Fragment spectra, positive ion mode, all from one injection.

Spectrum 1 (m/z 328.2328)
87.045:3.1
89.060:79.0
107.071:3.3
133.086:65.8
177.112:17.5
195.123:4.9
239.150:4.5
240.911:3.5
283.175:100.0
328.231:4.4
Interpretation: [M+NH4]+ of C14H30O7; best candidate, uncertain: CCOCCOCCOCCOCCOCCOCCO. Likely class: Organooxygen compounds. Observed at 173 s.
Peak formulas, by exact mass: 89.060 C4H9O2+ | 177.112 C8H17O4+ loss of C6H17NO3 | 195.123 C8H19O5+ loss of C6H15NO2 | 239.150 C10H23O6+ loss of C4H11NO | 283.175 C12H27O7+ loss of C2H7N | 328.231 C14H34NO7+ precursor
Candidates for C14H30O7 [M+NH4]+, with the chance of each: CCOCCOCCOCCOCCOCCOCCO, p=0.63 | something else, p=0.37

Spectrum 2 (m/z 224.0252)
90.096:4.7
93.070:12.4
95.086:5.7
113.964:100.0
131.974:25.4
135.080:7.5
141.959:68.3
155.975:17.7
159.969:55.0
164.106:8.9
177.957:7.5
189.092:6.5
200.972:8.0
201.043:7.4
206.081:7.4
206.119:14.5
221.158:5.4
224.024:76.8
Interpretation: Reads as inorganic or metal-containing ion. Observed at 190 s.

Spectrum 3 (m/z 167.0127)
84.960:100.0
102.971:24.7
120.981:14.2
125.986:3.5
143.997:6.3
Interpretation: Reads as inorganic or metal-containing ion. Observed at 194 s.

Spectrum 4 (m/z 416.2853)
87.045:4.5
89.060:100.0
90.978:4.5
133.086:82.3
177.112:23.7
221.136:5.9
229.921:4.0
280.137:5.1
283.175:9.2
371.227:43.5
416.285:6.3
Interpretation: Ion C18H42NO9+, likely [M+NH4]+ of C18H38O9; structure open. Observed at 210 s.
Peak formulas, by exact mass: 87.045 C4H7O2+ | 89.060 C4H9O2+ | 177.112 C8H17O4+ | 416.285 C18H42NO9+ precursor
Candidates for C18H38O9 [M+NH4]+, with the chance of each: 3,6,9,12,15,18,21,24-octaoxahexacosan-1-ol, CCOCCOCCOCCOCCOCCOCCOCCOCCO, p=0.41 | something else, p=0.59

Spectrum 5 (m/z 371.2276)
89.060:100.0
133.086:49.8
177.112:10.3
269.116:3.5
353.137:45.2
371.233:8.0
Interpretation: Likely Octaethylene glycol, OCCOCCOCCOCCOCCOCCOCCOCCO (C16H34O9, [M+H]+). Observed at 212 s.
Peak formulas, by exact mass: 89.060 C4H9O2+ | 177.112 C8H17O4+ loss of C8H18O5
Candidates for C16H34O9 [M+H]+, with the chance of each: Octaethylene glycol, OCCOCCOCCOCCOCCOCCOCCOCCO, p=0.89 | something else, p=0.11

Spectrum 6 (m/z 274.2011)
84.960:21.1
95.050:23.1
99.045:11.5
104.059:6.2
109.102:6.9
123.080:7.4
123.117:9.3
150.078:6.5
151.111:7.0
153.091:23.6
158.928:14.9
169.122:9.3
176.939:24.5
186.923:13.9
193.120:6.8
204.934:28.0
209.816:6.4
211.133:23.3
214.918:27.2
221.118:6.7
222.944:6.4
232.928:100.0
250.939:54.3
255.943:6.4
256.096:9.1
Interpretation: Best ion formula, uncertain: C14H28NO4+. This scan alone may not settle the call. Observed at 212 s.

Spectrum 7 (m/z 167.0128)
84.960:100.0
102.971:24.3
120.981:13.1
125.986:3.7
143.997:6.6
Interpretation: Reads as inorganic or metal-containing ion. Observed at 221 s.

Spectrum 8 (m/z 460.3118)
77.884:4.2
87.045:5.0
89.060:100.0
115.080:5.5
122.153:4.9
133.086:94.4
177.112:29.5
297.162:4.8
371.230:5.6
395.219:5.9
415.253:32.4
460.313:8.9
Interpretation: [M+NH4]+ of C20H42O10; best candidate, uncertain: PEG-10EO, CCOCCOCCOCCOCCOCCOCCOCCOCCOCCO. Likely class: Organooxygen compounds. Observed at 226 s.
Peak formulas, by exact mass: 87.045 C4H7O2+ | 89.060 C4H9O2+ | 177.112 C8H17O4+ | 371.230 C16H35O9+ loss of C4H11NO | 460.313 C20H46NO10+ precursor
Candidates for C20H42O10 [M+NH4]+, with the chance of each: PEG-10EO, CCOCCOCCOCCOCCOCCOCCOCCOCCOCCO, p=0.53 | something else, p=0.47

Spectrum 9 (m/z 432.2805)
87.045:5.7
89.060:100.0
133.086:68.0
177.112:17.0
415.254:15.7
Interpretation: Likely Nonaethylene glycol, OCCOCCOCCOCCOCCOCCOCCOCCOCCO (C18H38O10, [M+NH4]+). Observed at 230 s.
Peak formulas, by exact mass: 87.045 C4H7O2+ | 89.060 C4H9O2+ | 177.112 C8H17O4+ | 415.254 C18H39O10+ loss of NH3
Candidates for C18H38O10 [M+NH4]+, with the chance of each: Nonaethylene glycol, OCCOCCOCCOCCOCCOCCOCCOCCOCCO, p=0.88 | something else, p=0.12

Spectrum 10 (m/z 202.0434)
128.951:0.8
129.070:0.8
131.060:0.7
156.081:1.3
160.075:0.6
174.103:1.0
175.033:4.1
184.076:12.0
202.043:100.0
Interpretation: Neutral losses: HCN to 175.033. By mass alone: 129.070 C10H9+. No formula scored well. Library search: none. Observed at 239 s.

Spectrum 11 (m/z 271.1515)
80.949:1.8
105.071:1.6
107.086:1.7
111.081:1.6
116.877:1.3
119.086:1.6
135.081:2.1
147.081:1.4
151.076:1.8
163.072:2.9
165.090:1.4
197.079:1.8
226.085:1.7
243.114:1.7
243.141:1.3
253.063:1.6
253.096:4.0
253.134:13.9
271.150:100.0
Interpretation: By mass alone: 119.086 C9H11+, 107.086 C8H11+. No formula scored well. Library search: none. Observed at 253 s.

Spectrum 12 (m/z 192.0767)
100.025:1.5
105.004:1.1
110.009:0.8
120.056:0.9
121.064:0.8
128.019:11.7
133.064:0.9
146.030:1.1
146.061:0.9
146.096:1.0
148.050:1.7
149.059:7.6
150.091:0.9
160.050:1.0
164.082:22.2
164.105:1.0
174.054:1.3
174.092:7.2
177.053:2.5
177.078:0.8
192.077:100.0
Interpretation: Best ion formula, uncertain: C9H10N3O2+. This spectrum alone may not be enough to confirm it. Observed at 258 s.
Peak formulas, by exact mass: 148.050 C7H6N3O+ loss of C2H4O | 149.059 C7H7N3O+• | 164.082 C8H10N3O+ loss of CO | 177.053 C8H7N3O2+• | 192.077 C9H10N3O2+ precursor

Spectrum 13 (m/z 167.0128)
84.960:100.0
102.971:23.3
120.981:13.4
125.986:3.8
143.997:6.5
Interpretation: Reads as inorganic or metal-containing ion. Observed at 263 s.

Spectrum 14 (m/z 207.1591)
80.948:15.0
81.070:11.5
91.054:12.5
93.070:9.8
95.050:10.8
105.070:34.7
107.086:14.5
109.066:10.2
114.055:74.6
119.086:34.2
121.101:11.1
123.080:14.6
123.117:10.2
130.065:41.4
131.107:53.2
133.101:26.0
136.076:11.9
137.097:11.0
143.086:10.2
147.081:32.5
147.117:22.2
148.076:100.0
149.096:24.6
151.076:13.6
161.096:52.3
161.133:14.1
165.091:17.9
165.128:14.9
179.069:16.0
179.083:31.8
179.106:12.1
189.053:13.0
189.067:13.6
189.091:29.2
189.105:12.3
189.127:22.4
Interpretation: The ion is C10H23O4+. This scan alone may not settle the call. Much of the strong signal is not assigned to this ion. Observed at 273 s.

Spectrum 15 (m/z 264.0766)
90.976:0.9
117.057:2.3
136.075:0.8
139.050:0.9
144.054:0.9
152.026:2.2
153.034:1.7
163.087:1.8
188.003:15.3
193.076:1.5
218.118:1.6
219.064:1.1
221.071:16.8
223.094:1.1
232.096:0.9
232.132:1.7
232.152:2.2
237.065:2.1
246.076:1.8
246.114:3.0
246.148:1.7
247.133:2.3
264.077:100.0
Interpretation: Neutral losses: HNCO to 221.071. By mass alone: 139.050 C6H7N2O2+. No formula scored well. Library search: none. Observed at 281 s.

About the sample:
Source given for the study: environmental samples
Acquired on: Q Exactive
Preparation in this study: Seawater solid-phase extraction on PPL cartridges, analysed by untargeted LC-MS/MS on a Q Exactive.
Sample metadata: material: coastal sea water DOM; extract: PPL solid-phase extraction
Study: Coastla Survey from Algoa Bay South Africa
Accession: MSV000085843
